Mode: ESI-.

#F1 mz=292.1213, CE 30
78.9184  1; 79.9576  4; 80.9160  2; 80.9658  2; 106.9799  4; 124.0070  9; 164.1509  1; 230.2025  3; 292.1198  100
Tentative formulas, best first: C12H22NO5S- (62% of fragment height). If right, neutral C12H23NO5S, [M-H]-. Assuming C12H22NO5S-: peaks explained: 124.0070 C2H6NO3S-, 106.9799 C2H3O3S-, 80.9658 HO3S-. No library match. Elutes at 57 s.

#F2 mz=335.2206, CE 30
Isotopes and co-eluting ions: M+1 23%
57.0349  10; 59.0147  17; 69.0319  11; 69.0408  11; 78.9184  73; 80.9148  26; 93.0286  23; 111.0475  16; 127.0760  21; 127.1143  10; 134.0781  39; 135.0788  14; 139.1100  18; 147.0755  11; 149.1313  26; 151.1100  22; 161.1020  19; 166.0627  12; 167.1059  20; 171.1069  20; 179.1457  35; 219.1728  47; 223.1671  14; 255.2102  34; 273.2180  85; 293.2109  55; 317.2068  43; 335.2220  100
Tentative composition C20H31O4-. Much of the strong signal is not assigned to this ion. Elutes at 58 s.

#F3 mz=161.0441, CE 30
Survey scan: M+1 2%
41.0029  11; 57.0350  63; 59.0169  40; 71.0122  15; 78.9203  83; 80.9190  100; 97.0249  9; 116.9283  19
Tentative composition C6H9O5-. This scan alone may not settle the call. Much of the strong signal is not assigned to this ion. Elutes at 58 s.

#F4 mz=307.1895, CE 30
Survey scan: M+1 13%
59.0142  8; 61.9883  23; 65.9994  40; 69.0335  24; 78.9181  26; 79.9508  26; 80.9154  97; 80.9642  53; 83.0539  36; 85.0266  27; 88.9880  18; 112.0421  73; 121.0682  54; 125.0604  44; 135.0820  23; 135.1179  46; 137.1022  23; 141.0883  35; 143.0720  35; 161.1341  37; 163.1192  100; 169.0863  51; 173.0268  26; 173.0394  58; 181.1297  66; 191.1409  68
Tentative composition C18H27O4-. This scan alone may not settle the call. Much of the strong signal is not assigned to this ion. Elutes at 58 s.

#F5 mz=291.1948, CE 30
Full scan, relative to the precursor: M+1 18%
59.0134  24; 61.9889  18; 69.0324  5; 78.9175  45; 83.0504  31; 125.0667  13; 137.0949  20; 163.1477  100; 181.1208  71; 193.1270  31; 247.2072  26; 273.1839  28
Tentative composition C18H27O3-. Elutes at 59 s.

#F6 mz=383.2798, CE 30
78.9203  6; 147.0294  5 "C5H7O5-"; 347.2565  100 "C22H35O3-"; 365.2690  16 "C22H37O4-"
C22H39O5-; most likely C22H40O5 as [M-H]-. No structure assigned. Estimated probability 0.85. The spectrum may be mixed. Elutes at 59 s.
Structure candidates for C22H40O5 [M-H]-, most likely first: 7% CCCCC(C)CC(O)CCC1C(O)CC(=O)C1CCCCCCC(=O)O (in silico); 3% CCCCC(C)(O)CC=CC1C(O)CC(=O)C1CCCCCCC(O)CO; 3% CCCCC(C)(C)C(O)CCC1C(O)CC(=O)C1CCCCCCC(=O)O (in silico); 87% none of these

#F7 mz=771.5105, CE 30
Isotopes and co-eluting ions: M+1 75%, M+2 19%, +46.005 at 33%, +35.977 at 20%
253.2143  3; 307.2688  2; 535.3011  32 "C26H48O9P-"; 677.5262  2; 763.4772  10; 771.5174  100 "C42H76O10P- precursor"
C42H76O10P-; most likely C42H77O10P as [M-H]-. No structure assigned. This scan alone may not settle the call. Estimated probability 0.79. Elutes at 59 s.

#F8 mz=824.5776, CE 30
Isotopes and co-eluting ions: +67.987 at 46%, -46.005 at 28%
728.5566  12 "C41H79NO7P-"; 730.5649  10; 750.5401  100 "C43H77NO7P-"; 824.5756  8 "C46H83NO9P- precursor"
Tentative composition C46H83NO9P-. Likely class: Glycerophospholipids. Estimated probability 0.82. Elutes at 59 s.

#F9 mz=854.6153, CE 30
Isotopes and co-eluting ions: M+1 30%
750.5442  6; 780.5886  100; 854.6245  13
Tentatively the lipid PC O-38:5 (C46H84NO7P, [M+CH3COO]-). The selected precursor is its M+2 isotope peak. Estimated probability 0.60. Elutes at 59 s.

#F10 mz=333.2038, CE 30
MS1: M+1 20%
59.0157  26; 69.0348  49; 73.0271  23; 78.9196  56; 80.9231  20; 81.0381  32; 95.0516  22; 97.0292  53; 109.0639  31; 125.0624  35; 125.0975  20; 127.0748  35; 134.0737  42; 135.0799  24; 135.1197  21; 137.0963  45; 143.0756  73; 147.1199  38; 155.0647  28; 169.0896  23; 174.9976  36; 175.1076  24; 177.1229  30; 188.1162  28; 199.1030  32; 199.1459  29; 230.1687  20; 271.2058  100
Tentative composition C20H29O4-. This scan alone may not settle the call. Much of the strong signal is not assigned to this ion. Elutes at 59 s.

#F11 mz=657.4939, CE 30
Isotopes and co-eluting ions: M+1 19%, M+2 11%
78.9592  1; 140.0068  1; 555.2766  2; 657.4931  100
Tentative composition C36H70N2O6P-. Elutes at 60 s.

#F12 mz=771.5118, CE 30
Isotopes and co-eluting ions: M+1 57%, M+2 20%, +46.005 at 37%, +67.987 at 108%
253.2154  2 "C16H29O2-"; 307.2565  1; 535.3018  16 "C26H48O9P-"; 535.3295  2; 675.5153  1 "C41H71O7-"; 677.5348  1 "C41H73O7-"; 752.5681  2; 771.5168  100 "C42H76O10P- precursor"
C42H76O10P-; most likely C42H77O10P as [M-H]-. No structure assigned. Estimated probability 0.85. Elutes at 60 s.

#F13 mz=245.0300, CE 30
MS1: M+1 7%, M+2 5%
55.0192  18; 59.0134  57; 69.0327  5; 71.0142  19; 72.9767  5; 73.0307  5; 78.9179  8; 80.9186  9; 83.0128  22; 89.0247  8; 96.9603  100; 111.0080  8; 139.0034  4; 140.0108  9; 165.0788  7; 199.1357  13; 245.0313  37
Low-mass fragments fit 111.0080 C5H3O3-, 89.0247 C3H5O3-, 71.0142 C3H3O2-, 59.0134 C2H3O2-, 55.0192 C3H3O-. No formula scored well. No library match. Elutes at 61 s.

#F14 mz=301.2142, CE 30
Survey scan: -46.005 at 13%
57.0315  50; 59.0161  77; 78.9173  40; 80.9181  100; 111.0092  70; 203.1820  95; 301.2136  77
Tentative composition C18H30NaO2-. This ion alone may not settle the call. Much of the strong signal is not assigned to this ion. Elutes at 61 s.

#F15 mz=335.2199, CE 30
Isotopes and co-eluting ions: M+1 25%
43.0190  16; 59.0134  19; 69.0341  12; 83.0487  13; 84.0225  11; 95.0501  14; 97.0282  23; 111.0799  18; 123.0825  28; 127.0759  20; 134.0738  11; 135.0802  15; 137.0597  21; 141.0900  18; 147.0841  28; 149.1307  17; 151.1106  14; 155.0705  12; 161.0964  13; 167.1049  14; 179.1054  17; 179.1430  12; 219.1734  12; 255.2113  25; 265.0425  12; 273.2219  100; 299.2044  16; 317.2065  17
The ion is C20H31O4-. This scan alone may not settle the call. Elutes at 61 s.

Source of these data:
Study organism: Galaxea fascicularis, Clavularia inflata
Instrument: ABI Sciex 6600 TripleTOF
Study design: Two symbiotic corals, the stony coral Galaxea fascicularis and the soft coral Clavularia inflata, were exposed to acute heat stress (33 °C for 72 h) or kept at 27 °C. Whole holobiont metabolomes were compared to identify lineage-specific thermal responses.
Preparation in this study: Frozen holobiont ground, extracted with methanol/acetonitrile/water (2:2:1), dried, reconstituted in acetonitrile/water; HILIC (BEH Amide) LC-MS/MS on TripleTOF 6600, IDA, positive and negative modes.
Method: HILIC, negative mode
Time: 72 h
Material: whole coral holobiont
Treatment: heat stress (33 °C)
Study: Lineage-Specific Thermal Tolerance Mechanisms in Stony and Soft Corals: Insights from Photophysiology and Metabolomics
